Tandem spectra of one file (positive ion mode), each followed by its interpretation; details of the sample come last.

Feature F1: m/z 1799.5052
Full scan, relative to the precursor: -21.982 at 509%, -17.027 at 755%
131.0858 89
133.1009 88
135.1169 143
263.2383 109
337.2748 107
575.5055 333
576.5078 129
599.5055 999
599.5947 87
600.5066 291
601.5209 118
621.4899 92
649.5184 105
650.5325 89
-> The ion is C116H200NO12+. This ion alone may not settle the call. Some main peaks are unassigned, so the spectrum may be mixed. Retention 19.9 min. Energy setting: 27.5.

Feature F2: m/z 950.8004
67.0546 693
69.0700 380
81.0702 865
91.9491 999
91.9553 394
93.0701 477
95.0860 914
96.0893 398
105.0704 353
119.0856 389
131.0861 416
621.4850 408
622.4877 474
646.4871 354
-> Low-mass fragments fit 131.0861 C10H11+, 119.0856 C9H11+, 105.0704 C8H9+, 95.0860 C7H11+, 93.0701 C7H9+, 81.0702 C6H9+, 69.0700 C5H9+, 67.0546 C5H7+. Formula: undetermined. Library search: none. The spectrum may be mixed. Retention 19.9 min. Energy setting: 27.5.

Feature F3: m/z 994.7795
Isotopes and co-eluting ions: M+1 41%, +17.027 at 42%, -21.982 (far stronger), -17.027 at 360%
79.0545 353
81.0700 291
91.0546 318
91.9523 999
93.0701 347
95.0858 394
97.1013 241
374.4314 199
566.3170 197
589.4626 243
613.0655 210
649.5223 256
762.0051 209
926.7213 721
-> Best ion formula, uncertain: C65H104NO6+. Class: Glycerolipids. This scan alone may not settle the call. (p = 0.74). Retention 19.9 min. Energy setting: 27.5.
Peak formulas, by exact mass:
79.0545: C6H7+
81.0700: C6H9+
91.0546: C7H7+
93.0701: C7H9+
95.0858: C7H11+
97.1013: C7H13+
589.4626: C40H61O3+
649.5223: C43H69O4+
926.7213: C60H96NO6+ (loss of C5H8)

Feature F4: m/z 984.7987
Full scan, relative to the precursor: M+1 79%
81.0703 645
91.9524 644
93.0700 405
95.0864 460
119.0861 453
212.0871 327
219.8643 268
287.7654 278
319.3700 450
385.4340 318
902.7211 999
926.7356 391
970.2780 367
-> Best ion formula, uncertain: C64H106NO6+. (p = 0.71). Retention 19.9 min. Energy setting: 27.5.
Peak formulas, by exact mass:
81.0703: C6H9+
93.0700: C7H9+
95.0864: C7H11+
119.0861: C9H11+
902.7211: C58H96NO6+ (loss of C6H10)
926.7356: C61H98O6+•

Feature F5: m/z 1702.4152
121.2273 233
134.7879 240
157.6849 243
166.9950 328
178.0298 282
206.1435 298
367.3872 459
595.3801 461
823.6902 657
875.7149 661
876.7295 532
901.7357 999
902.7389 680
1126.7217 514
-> Best ion formula, uncertain: C110H189O12+. This ion alone may not settle the call. Some main peaks are unassigned, so the spectrum may be mixed. Retention 19.9 min. Energy setting: 27.5.

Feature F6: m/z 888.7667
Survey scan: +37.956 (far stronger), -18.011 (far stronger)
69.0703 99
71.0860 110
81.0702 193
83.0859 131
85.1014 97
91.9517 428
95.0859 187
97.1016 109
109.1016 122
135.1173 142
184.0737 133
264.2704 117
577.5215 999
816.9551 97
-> Best ion formula, uncertain: C55H102NO7+. Retention 19.9 min. Energy setting: 27.5.
Peak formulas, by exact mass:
69.0703: C5H9+
71.0860: C5H11+
81.0702: C6H9+
83.0859: C6H11+
85.1014: C6H13+
95.0859: C7H11+
97.1016: C7H13+
109.1016: C8H13+
135.1173: C10H15+
184.0737: C9H12O4+•
264.2704: C18H34N+
577.5215: C37H69O4+

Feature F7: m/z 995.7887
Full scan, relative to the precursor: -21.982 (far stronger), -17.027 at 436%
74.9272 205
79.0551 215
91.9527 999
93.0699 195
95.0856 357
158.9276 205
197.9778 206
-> Best ion formula, uncertain: C65H104NO6+. What was isolated is the M+1 isotope of that ion. Retention 19.9 min. Energy setting: 27.5.

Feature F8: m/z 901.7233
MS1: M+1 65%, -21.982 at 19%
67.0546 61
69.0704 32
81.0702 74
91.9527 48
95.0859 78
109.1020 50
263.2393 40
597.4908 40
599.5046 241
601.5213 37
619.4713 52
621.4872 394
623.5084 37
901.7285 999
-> Best ion formula, uncertain: C57H98NaO6+. Retention 19.9 min. Energy setting: 27.5.
Peak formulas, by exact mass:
67.0546: C5H7+
69.0704: C5H9+
81.0702: C6H9+
95.0859: C7H11+
109.1020: C8H13+
263.2393: C18H31O+
623.5084: C41H67O4+
901.7285: precursor

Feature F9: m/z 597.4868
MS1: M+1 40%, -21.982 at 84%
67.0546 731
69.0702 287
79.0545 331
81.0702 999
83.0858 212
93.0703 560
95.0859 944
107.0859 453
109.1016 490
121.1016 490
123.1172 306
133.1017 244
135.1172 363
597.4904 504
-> Best ion formula, uncertain: C39H65O4+. Retention 19.9 min. Energy setting: 27.5.
Peak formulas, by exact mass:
67.0546: C5H7+
69.0702: C5H9+
79.0545: C6H7+
81.0702: C6H9+
83.0858: C6H11+
93.0703: C7H9+
95.0859: C7H11+
107.0859: C8H11+
109.1016: C8H13+
121.1016: C9H13+
123.1172: C9H15+
133.1017: C10H13+
135.1172: C10H15+
597.4904: precursor

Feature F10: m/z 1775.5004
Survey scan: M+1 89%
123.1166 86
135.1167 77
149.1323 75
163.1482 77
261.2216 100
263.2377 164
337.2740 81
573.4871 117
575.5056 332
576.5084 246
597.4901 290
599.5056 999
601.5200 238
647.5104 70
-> The ion is C114H200NO12+. This ion alone may not settle the call. Some main peaks are unassigned, so the spectrum may be mixed. Retention 20.0 min. Energy setting: 27.5.

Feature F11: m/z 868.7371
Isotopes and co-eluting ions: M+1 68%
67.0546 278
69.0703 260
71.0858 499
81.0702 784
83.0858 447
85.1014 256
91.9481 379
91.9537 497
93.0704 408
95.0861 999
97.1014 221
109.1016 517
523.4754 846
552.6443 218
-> Best ion formula, uncertain: C55H98NO6+. Retention 20.0 min. Energy setting: 27.5.
Peak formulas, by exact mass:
67.0546: C5H7+
69.0703: C5H9+
71.0858: C5H11+
81.0702: C6H9+
83.0858: C6H11+
85.1014: C6H13+
93.0704: C7H9+
95.0861: C7H11+
97.1014: C7H13+
109.1016: C8H13+
523.4754: C33H63O4+

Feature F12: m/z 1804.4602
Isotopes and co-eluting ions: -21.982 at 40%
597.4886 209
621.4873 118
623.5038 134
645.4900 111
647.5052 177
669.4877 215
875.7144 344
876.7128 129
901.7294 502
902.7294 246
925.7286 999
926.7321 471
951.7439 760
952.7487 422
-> Best ion formula, uncertain: C116H196NaO12+. This ion alone may not settle the call. Some main peaks are unassigned, so the spectrum may be mixed. Retention 20.0 min. Energy setting: 27.5.

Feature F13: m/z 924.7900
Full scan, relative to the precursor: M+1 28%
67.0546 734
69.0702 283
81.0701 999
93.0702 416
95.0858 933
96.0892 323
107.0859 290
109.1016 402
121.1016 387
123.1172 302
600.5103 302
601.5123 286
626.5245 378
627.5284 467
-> Best ion formula, uncertain: C59H104NO6+. What was isolated is the M+2 isotope of that ion. (p = 0.74). Retention 20.0 min. Energy setting: 27.5.

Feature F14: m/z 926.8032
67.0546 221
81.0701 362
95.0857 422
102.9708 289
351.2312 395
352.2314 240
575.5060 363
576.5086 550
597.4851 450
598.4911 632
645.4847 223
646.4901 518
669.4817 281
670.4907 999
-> Best ion formula, uncertain: C59H106NO6+. What was isolated is the M+2 isotope of that ion. The spectrum may be mixed. Retention 20.0 min. Energy setting: 27.5.

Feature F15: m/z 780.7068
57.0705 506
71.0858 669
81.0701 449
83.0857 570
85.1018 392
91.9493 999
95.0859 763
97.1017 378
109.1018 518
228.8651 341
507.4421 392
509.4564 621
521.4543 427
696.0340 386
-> Best ion formula, uncertain: C48H94NO6+. (p = 0.79). Retention 20.0 min. Energy setting: 27.5.
Peak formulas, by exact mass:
57.0705: C4H9+
71.0858: C5H11+
81.0701: C6H9+
83.0857: C6H11+
85.1018: C6H13+
95.0859: C7H11+
97.1017: C7H13+
109.1018: C8H13+
507.4421: C32H59O4+
509.4564: C32H61O4+

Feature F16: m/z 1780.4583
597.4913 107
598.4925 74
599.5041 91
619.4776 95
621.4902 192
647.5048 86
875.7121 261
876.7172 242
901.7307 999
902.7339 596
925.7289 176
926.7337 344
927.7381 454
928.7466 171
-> Best ion formula, uncertain: C114H196NaO12+. This ion alone may not settle the call. Some main peaks are unassigned, so the spectrum may be mixed. Retention 20.1 min. Energy setting: 27.5.

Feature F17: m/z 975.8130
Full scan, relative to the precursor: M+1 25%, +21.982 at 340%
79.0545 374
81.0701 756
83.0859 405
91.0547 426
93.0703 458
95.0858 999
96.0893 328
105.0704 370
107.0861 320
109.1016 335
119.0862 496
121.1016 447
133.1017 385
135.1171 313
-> Best ion formula, uncertain: C62H107N2O6+. This ion alone may not settle the call. (p = 0.76). Retention 20.1 min. Energy setting: 27.5.
Peak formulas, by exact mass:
79.0545: C6H7+
81.0701: C6H9+
83.0859: C6H11+
91.0547: C7H7+
93.0703: C7H9+
95.0858: C7H11+
105.0704: C8H9+
107.0861: C8H11+
109.1016: C8H13+
119.0862: C9H11+
121.1016: C9H13+
133.1017: C10H13+
135.1171: C10H15+

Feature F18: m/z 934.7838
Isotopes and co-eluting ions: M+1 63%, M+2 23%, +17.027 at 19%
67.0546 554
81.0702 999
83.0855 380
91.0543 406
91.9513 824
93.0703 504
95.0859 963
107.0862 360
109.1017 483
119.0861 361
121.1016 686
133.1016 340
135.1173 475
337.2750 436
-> Best ion formula, uncertain: C60H104NO6+. Retention 20.1 min. Energy setting: 27.5.
Peak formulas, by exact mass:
67.0546: C5H7+
81.0702: C6H9+
83.0855: C6H11+
91.0543: C7H7+
93.0703: C7H9+
95.0859: C7H11+
107.0862: C8H11+
109.1017: C8H13+
119.0861: C9H11+
121.1016: C9H13+
133.1016: C10H13+
135.1173: C10H15+
337.2750: C21H37O3+

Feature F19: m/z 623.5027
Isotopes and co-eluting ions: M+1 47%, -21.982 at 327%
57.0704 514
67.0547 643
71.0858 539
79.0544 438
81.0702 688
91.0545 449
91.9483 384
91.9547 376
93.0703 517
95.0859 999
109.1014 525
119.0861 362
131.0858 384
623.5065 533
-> Best ion formula, uncertain: C41H67O4+. Retention 20.1 min. Energy setting: 27.5.
Peak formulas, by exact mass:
57.0704: C4H9+
67.0547: C5H7+
71.0858: C5H11+
79.0544: C6H7+
81.0702: C6H9+
91.0545: C7H7+
93.0703: C7H9+
95.0859: C7H11+
109.1014: C8H13+
119.0861: C9H11+
131.0858: C10H11+
623.5065: precursor

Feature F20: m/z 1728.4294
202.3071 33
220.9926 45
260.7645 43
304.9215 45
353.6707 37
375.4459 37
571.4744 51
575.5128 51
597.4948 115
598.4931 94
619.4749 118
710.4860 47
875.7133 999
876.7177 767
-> Best ion formula, uncertain: C110H192NaO12+. This ion alone may not settle the call. Some main peaks are unassigned, so the spectrum may be mixed. Retention 20.1 min. Energy setting: 27.5.

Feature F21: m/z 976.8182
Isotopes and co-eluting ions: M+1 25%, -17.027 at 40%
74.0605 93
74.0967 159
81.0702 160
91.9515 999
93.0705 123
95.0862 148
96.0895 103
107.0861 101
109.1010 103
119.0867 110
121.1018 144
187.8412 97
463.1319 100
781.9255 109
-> Low-mass fragments fit 121.1018 C9H13+, 119.0867 C9H11+, 109.1010 C8H13+, 107.0861 C8H11+, 95.0862 C7H11+, 93.0705 C7H9+, 81.0702 C6H9+, 74.0967 C4H12N+, 74.0605 C3H8NO+. Formula: undetermined. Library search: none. Retention 20.1 min. Energy setting: 27.5.

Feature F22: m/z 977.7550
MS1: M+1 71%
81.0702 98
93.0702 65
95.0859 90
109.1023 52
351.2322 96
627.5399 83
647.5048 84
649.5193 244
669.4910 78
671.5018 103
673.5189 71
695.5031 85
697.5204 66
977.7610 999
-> Best ion formula, uncertain: C63H102NaO6+. Retention 20.1 min. Energy setting: 27.5.
Peak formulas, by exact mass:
81.0702: C6H9+
93.0702: C7H9+
95.0859: C7H11+
109.1023: C8H13+
627.5399: C41H71O4+
977.7610: precursor

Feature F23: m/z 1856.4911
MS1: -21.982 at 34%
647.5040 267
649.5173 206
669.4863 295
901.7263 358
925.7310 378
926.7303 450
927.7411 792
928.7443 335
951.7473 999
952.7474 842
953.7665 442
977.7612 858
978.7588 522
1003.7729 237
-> Best ion formula, uncertain: C120H200NaO12+. This ion alone may not settle the call. Some main peaks are unassigned, so the spectrum may be mixed. Retention 20.1 min. Energy setting: 27.5.

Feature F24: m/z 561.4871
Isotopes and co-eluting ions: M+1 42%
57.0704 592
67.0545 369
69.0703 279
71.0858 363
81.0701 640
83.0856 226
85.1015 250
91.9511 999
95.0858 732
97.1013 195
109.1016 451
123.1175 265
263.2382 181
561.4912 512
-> Best ion formula, uncertain: C36H65O4+. This spectrum alone may not be enough to confirm it. (p = 0.76). Retention 20.1 min. Energy setting: 27.5.
Peak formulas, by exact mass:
57.0704: C4H9+
67.0545: C5H7+
69.0703: C5H9+
71.0858: C5H11+
81.0701: C6H9+
83.0856: C6H11+
85.1015: C6H13+
95.0858: C7H11+
97.1013: C7H13+
109.1016: C8H13+
123.1175: C9H15+
263.2382: C18H31O+
561.4912: precursor

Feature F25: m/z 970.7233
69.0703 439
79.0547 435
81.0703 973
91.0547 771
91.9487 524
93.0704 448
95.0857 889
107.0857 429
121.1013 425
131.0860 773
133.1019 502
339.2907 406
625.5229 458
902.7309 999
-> Best ion formula, uncertain: C60H101KNO6+. This ion alone may not settle the call. (p = 0.62) The spectrum may be mixed. Retention 20.1 min. Energy setting: 27.5.
Peak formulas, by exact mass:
69.0703: C5H9+
79.0547: C6H7+
81.0703: C6H9+
91.0547: C7H7+
93.0704: C7H9+
95.0857: C7H11+
107.0857: C8H11+
121.1013: C9H13+
131.0860: C10H11+
133.1019: C10H13+
339.2907: C21H39O3+
902.7309: C58H96NO6+ (loss of C2H5K)

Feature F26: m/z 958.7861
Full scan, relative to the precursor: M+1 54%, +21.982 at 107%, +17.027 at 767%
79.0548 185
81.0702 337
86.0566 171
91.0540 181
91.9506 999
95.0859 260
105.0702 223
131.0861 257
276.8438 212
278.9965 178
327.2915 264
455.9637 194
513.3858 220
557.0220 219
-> Best ion formula, uncertain: C62H104NO6+. Retention 20.1 min. Energy setting: 27.5.

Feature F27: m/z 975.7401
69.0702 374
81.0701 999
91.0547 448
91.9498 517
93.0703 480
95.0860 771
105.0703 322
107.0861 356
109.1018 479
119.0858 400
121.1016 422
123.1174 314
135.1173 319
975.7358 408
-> Best ion formula, uncertain: C63H100NaO6+. The spectrum may be mixed. Retention 20.1 min. Energy setting: 27.5.
Peak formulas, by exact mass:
69.0702: C5H9+
81.0701: C6H9+
91.0547: C7H7+
93.0703: C7H9+
95.0860: C7H11+
105.0703: C8H9+
107.0861: C8H11+
109.1018: C8H13+
119.0858: C9H11+
121.1016: C9H13+
123.1174: C9H15+
135.1173: C10H15+
975.7358: precursor

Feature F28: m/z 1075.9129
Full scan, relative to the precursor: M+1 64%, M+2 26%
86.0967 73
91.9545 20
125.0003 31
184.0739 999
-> [M+H]+ of C65H123N2O7P; a weak lead is CCCCCC=CCC=CCCCCCCCCCCCC(=O)NC(COP(=O)([O-])OCC[N+](C)(C)C)C(C=CCCCCCCCCCCCCC)OC(=O)CCCCCCCCCC=CCCCCCCCC or something close to it. (p = 0.51). Retention 20.2 min. Energy setting: 27.5.
Peak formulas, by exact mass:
86.0967: C5H12N+
184.0739: C5H15NO4P+

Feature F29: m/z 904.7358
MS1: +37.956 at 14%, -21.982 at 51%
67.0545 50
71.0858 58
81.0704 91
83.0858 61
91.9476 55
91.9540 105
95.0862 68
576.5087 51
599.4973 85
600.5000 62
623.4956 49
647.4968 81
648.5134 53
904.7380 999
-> Best ion formula, uncertain: C58H98NO6+. This scan alone may not settle the call. (p = 0.70). Retention 20.2 min. Energy setting: 27.5.
Peak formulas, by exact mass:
67.0545: C5H7+
71.0858: C5H11+
81.0704: C6H9+
83.0858: C6H11+
95.0862: C7H11+
600.5000: C38H66NO4+
623.4956: C40H65NO4+•
647.4968: C42H65NO4+•
648.5134: C43H68O4+•
904.7380: precursor

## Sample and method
Organism: Mus musculus
Mass spectrometer: Thermo Q Exactive Orbitrap
Study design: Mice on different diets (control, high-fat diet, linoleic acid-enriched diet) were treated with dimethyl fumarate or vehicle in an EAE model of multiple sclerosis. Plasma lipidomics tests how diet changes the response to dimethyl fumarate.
Treatment: dimethyl fumarate
Material: blood plasma
Medium: control diet
Run details: chromatography: Reversed phase; Thermo Acclaim C30 (150 x 2.1mm,3um); diet: ctrl
Project: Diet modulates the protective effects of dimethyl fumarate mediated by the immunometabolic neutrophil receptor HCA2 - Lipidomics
